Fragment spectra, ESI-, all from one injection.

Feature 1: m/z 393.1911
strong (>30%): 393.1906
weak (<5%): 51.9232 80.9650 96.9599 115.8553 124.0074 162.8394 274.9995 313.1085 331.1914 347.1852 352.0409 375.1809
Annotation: Tentative composition C21H29O7-. Observed at 216 s. Energy setting: 30.

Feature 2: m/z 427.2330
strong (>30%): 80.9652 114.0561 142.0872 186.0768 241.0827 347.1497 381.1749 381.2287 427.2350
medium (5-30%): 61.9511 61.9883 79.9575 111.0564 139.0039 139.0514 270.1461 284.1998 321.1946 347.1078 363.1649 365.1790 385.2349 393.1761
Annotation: Tentative composition C22H35O8-. This scan alone may not settle the call. Observed at 216 s. Energy setting: 30.

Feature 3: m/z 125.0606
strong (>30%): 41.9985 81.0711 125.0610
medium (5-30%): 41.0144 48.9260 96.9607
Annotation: Ion C7H9O2-, likely [M-H]- of C7H10O2; structure open. Observed at 219 s. Energy setting: 30.

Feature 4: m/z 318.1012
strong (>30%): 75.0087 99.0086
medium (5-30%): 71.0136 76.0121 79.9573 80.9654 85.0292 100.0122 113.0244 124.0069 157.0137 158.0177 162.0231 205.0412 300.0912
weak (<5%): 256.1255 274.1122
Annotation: Ranked ion formulas (unconfirmed): C13H20NO6S- 0.95. Top candidate: [M-H]- of C13H21NO6S. Assuming C13H20NO6S-: main product ions: 300.0912 C13H18NO5S-, 274.1122 C12H20NO4S-, 162.0231 C5H8NO3S-, 157.0137 C6H5O5-, 124.0069 C2H6NO3S-, 113.0244 C5H5O3-, 99.0086 C4H3O3-, 85.0292 C4H5O2-, 80.9654 HO3S-, 75.0087 C2H3O3-, 71.0136 C3H3O2-. The spectrum may be mixed. Observed at 220 s. Energy setting: 30.

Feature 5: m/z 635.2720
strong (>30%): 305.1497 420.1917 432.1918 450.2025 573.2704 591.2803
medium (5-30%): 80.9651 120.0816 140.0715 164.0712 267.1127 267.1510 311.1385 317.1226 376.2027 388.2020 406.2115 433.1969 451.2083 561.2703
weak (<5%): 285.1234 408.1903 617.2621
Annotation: Precursor loses C8H13NO5 to 432.1918. Observed at 221 s. Energy setting: 30.

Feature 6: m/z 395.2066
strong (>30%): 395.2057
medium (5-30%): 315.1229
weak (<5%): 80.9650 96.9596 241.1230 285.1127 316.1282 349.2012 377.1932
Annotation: Tentative composition C21H31O7-. Estimated probability 0.78. Observed at 221 s. Energy setting: 30.
Peak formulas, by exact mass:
  m/z 315.1229 C18H19O5-
  m/z 349.2012 C20H29O5-
  m/z 395.2057 C21H31O7- precursor

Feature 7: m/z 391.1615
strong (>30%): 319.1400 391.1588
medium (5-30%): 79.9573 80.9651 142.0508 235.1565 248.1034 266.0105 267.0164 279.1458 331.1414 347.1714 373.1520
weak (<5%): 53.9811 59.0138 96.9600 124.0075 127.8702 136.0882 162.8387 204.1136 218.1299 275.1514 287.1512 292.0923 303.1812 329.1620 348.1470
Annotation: Precursor loses H2O to 373.1520, CO2 to 347.1714, C2H4O2 to 331.1414. Ranked ion formulas (unconfirmed): C18H23N4O6- 0.85. Top candidate: [M-H]- of C18H24N4O6. Assuming C18H23N4O6-: main product ions: 373.1520 C18H21N4O5-, 347.1714 C17H23N4O4-, 329.1620 C17H21N4O3-, 319.1400 C15H19N4O4-, 303.1812 C16H23N4O2-, 287.1512 C15H19N4O2-, 279.1458 C13H19N4O3-, 275.1514 C14H19N4O2-, 248.1034 C12H14N3O3-, 235.1565 C12H19N4O-, 218.1299 C12H16N3O-, 204.1136 C11H14N3O-, 142.0508 C6H8NO3-, 136.0882 C7H10N3-, 59.0138 C2H3O2-. Observed at 223 s. Energy setting: 30.

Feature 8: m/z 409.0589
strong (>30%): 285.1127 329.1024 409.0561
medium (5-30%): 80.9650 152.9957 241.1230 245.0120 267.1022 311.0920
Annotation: Precursor loses SO3 to 329.1024. Ranked ion formulas (unconfirmed): C18H17O9S- 0.84. Top candidate: [M-H]- of C18H18O9S. Assuming C18H17O9S-: assigned ions: 329.1024 C18H17O6-, 311.0920 C18H15O5-, 285.1127 C17H17O4-, 267.1022 C17H15O3-, 245.0120 C9H9O6S-, 241.1230 C16H17O2-, 80.9650 HO3S-. Observed at 224 s. Energy setting: 30.

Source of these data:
Sample origin: Mus musculus
Mass spectrometer: Thermo Orbitrap Exploris 120
Study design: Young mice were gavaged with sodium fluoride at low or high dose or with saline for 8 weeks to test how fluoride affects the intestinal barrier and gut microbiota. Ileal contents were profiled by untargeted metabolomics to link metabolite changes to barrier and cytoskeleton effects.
Material: ileal contents
Extract: 80% methanol-water
Dose: 0 mg/kg
Treatment: saline control (gavage)
Strain: C57BL/6J
Time: 8 weeks
Data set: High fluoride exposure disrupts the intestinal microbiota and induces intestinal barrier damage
